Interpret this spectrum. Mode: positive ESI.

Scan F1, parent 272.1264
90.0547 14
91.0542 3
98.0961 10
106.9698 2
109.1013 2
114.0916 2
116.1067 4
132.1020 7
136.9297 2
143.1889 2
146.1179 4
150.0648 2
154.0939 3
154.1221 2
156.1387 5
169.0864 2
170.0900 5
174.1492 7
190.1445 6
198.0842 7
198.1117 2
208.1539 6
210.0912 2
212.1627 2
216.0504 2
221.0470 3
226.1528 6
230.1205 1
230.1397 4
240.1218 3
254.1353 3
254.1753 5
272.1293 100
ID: Neutral losses: H3PO4 to 174.1492. By mass alone: 174.1492 C9H20NO2+, 169.0864 C9H13O3+, 146.1179 C7H16NO2+, 132.1020 C6H14NO2+, 114.0916 C6H12NO+, 109.1013 C8H13+, 98.0961 C6H12N+, 91.0542 C7H7+, 90.0547 C3H8NO2+. Commonly read as 91.0542 (benzyl or tropylium), though other structures fit. Elutes at 2.7 min.

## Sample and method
Sample origin: Homo sapiens
Mass spectrometer: LTQ Orbitrap Velos
Method: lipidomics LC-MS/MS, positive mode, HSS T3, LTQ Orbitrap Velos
Material: primary lung fibroblasts
Treatment: icMERS-CoV infection
Time: 0 h
Data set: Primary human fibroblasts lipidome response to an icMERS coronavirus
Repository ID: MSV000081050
